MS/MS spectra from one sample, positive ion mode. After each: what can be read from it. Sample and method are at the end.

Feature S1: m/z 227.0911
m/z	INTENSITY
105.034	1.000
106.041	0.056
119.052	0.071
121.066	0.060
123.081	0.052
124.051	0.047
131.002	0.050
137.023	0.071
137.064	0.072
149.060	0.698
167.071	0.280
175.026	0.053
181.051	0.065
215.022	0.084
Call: Ion C11H15O5+, likely [M+H]+ of C11H14O5; structure open. Retention time: 33 s.
Peaks: 181.051 = C9H9O4+; 167.071 = C9H11O3+; 149.060 = C9H9O2+; 137.023 = C7H5O3+; 123.081 = C8H11O+; 121.066 = C8H9O+; 105.034 = C7H5O+

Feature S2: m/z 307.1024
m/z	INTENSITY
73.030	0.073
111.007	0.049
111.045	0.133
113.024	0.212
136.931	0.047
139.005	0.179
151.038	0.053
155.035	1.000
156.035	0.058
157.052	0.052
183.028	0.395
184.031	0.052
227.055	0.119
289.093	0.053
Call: Fragments with one fitting formula: 113.024 C5H5O3+, 73.030 C3H5O2+. Retention time: 36 s.

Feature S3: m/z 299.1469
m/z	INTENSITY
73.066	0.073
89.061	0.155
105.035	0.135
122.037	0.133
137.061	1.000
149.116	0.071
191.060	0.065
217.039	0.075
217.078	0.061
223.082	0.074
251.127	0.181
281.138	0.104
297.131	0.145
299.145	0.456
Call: Tentative formulas, best first: C15H23O6+ 0.73. The first would be C15H22O6 as [M+H]+. Under C15H23O6+: fragment formulas: 281.138 C15H21O5+, 251.127 C14H19O4+, 149.116 C7H17O3+, 137.061 C8H9O2+, 105.035 C7H5O+, 89.061 C4H9O2+, 73.066 C4H9O+. Mass differences fit H2O to 281.138. Retention time: 148 s.

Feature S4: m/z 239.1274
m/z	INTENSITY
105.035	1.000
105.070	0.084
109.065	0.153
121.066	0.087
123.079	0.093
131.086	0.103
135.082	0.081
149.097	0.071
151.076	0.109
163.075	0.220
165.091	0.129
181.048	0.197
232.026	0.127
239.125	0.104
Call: Ion C13H19O4+, likely [M+H]+ of C13H18O4; structure open. Retention time: 162 s.
Structure candidates for C13H18O4 [M+H]+, most likely first: 1-(2-hydroxypropoxy)propan-2-yl benzoate, CC(O)COCC(C)OC(=O)c1ccccc1 14%; (2,4-dihydroxy-3-methylpentyl) benzoate, CC(O)C(C)C(O)COC(=O)c1ccccc1 4%; 2-(1-hydroxypropan-2-yloxy)propyl benzoate, CC(CO)OC(C)COC(=O)c1ccccc1 4%; something else 78%
Peaks: 181.048 = C9H9O4+; 165.091 = C10H13O2+; 163.075 = C10H11O2+; 151.076 = C9H11O2+; 149.097 = C10H13O+; 135.082 = C9H11O+; 131.086 = C10H11+; 123.079 = C8H11O+; 121.066 = C8H9O+; 109.065 = C7H9O+; 105.070 = C8H9+; 105.035 = C7H5O+

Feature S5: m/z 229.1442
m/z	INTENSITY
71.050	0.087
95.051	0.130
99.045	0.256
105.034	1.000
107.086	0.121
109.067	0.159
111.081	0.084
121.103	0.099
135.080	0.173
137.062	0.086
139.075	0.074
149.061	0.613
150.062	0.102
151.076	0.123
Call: Ion formula probably C12H21O4+. Retention time: 165 s.
Peaks: 151.076 = C9H11O2+; 149.061 = C9H9O2+; 139.075 = C8H11O2+; 135.080 = C9H11O+; 121.103 = C9H13+; 111.081 = C7H11O+; 109.067 = C7H9O+; 107.086 = C8H11+; 105.034 = C7H5O+; 99.045 = C5H7O2+; 95.051 = C6H7O+; 71.050 = C4H7O+

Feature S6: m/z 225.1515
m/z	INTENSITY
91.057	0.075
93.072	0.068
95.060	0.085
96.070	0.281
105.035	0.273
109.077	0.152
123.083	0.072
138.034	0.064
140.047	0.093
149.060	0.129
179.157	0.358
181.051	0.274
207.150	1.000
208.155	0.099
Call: Ion formula probably C13H21O3+. This scan alone may not settle the call. Much of the strong signal is not assigned to this ion. Retention time: 174 s.

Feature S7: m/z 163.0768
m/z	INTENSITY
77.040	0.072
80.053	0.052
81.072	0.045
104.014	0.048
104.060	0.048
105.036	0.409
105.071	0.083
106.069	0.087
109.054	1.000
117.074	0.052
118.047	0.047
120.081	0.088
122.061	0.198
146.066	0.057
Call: Ion formula probably C10H11O2+. May be an in-source fragment. Much of the strong signal is not assigned to this ion. Retention time: 185 s.

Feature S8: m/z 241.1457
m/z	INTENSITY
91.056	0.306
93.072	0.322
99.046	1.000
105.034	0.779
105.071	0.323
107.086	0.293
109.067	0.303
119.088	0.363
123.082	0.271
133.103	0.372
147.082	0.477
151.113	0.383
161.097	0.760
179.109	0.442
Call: Ion formula probably C13H21O4+. Retention time: 197 s.
Peaks: 179.109 = C11H15O2+; 161.097 = C11H13O+; 151.113 = C10H15O+; 147.082 = C10H11O+; 133.103 = C10H13+; 123.082 = C8H11O+; 119.088 = C9H11+; 107.086 = C8H11+; 105.071 = C8H9+; 105.034 = C7H5O+; 99.046 = C5H7O2+; 93.072 = C7H9+

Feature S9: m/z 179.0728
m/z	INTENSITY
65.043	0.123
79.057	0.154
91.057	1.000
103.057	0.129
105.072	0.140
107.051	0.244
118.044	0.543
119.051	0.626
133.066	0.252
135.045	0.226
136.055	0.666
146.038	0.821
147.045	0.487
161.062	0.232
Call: Ion C10H11O3+, likely [M+H]+ of C10H10O3; structure open. Retention time: 210 s.
Structure candidates for C10H10O3 [M+H]+, most likely first: Coniferyl aldehyde, COc1cc(C=CC=O)ccc1O 12%; 3-(3-hydroxy-4-methoxyphenyl)prop-2-enal, COc1ccc(C=CC=O)cc1O 5%; something else 83%
Peaks: 161.062 = C10H9O2+; 147.045 = C9H7O2+; 135.045 = C8H7O2+; 133.066 = C9H9O+; 119.051 = C8H7O+; 107.051 = C7H7O+; 105.072 = C8H9+

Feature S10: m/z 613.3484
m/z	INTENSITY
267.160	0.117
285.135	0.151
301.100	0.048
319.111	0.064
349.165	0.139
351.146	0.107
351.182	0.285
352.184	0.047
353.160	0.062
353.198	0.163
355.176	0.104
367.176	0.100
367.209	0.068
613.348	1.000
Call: Tentative formulas, best first: C32H54O9P+ 0.10. Retention time: 211 s.

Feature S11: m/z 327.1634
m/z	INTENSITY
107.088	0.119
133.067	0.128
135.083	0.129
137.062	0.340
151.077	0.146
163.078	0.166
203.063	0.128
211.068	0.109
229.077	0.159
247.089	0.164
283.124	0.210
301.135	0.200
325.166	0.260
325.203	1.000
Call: No annotation. Retention time: 211 s.

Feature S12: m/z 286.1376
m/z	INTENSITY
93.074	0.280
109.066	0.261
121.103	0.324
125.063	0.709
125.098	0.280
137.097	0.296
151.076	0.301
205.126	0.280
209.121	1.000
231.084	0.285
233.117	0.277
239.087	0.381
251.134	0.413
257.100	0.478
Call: Fragments with one fitting formula: 121.103 C9H13+. Retention time: 212 s.

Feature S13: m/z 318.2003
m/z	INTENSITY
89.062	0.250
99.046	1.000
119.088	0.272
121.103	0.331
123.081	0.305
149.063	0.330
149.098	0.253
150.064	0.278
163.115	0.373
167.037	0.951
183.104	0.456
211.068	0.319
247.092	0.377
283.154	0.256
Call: Fragments with one fitting formula: 121.103 C9H13+, 89.062 C4H9O2+. Retention time: 214 s.

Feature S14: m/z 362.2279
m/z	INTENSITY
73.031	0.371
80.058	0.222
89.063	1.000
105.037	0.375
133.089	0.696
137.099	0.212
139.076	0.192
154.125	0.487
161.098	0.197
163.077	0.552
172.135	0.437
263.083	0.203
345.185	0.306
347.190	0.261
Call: Not annotated. Retention time: 221 s.

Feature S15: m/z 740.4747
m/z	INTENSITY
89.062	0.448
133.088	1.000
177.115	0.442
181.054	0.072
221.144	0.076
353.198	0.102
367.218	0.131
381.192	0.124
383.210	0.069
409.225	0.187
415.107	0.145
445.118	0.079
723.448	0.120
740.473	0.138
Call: Mass differences fit NH3 to 723.448. Retention time: 222 s.

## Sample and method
Acquired on: maXis
Study design: Test of swab sampling for the International Space Station project. Swabs were loaded at different dose levels and compared with transfer controls, plate blanks and pooled QC samples.
Sample: material: swab
Data set: International Space Station Swab Testing - Maxis
Keywords: International Space Station, ISS, Swabs, Test
MassIVE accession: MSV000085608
